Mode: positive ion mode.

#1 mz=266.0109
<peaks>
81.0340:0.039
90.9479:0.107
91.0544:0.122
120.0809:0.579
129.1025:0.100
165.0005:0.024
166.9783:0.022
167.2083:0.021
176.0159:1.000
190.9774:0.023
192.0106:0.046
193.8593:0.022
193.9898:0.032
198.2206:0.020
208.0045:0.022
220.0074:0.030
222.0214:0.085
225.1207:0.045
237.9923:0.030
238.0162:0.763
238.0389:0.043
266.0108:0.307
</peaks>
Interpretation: Reads as iron adduct ion (FeC10H12NO4+). Estimated probability 0.74. It comes off at 35 s.

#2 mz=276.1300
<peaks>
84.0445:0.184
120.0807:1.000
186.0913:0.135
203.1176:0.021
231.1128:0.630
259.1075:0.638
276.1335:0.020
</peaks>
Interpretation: Small ions: 120.0807 C8H10N+, 84.0445 C4H6NO+. Often a marker: 120.0807 (phenylalanine immonium), 84.0445 (glutamate or glutamine fragment); isomers are possible. It comes off at 80 s.

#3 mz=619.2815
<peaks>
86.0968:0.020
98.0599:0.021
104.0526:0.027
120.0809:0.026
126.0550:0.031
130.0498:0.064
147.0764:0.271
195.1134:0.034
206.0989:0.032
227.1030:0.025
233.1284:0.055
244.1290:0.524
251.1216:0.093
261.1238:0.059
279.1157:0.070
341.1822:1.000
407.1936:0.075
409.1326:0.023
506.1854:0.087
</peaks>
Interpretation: Small ions: 147.0764 C5H11N2O3+, 130.0498 C5H8NO3+. It comes off at 120 s.

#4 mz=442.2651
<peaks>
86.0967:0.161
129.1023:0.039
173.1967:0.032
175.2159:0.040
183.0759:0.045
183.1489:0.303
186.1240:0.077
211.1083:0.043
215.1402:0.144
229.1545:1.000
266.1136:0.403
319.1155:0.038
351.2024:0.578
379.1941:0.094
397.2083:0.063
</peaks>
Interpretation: Best ion formula, uncertain: C20H36N5O6+. Estimated probability 0.59. It comes off at 125 s.
Peak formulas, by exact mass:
397.2083 = C18H29N4O6+ loss of C2H7N
351.2024 = C17H27N4O4+ loss of C3H9NO2
266.1136 = C12H16N3O4+
229.1545 = C11H21N2O3+
211.1083 = C10H15N2O3+
186.1240 = C8H16N3O2+
183.1489 = C10H19N2O+
183.0759 = C8H11N2O3+
86.0967 = C5H12N+

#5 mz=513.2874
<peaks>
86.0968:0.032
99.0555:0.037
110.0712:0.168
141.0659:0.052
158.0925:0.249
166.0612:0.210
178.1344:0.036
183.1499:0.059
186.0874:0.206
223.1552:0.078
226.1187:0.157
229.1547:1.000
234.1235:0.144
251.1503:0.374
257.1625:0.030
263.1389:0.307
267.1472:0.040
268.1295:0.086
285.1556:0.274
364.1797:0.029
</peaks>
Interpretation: Small ions: 158.0925 C6H12N3O2+, 141.0659 C6H9N2O2+, 110.0712 C5H8N3+. Often a marker: 110.0712 (histidine immonium); isomers are possible. Candidate ion formulas, none certain: C28H38FN4O4+ (97% of fragment height). It comes off at 129 s.

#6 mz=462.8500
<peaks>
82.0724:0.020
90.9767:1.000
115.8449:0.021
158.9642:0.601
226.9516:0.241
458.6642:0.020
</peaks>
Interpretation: Reads as salt cluster ion (C4H8O10Cl2Na6K+). Estimated probability 0.87. It comes off at 427 s.

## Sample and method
Listed for the study as a whole: Pseudomonas, Bacillus
Instrument: Q Exactive
Preparation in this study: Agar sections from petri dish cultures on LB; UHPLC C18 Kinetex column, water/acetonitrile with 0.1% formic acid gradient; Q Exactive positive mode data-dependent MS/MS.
This injection: medium: LB agar; time: 24 h
Dataset: Pseud Bac timecourse 2
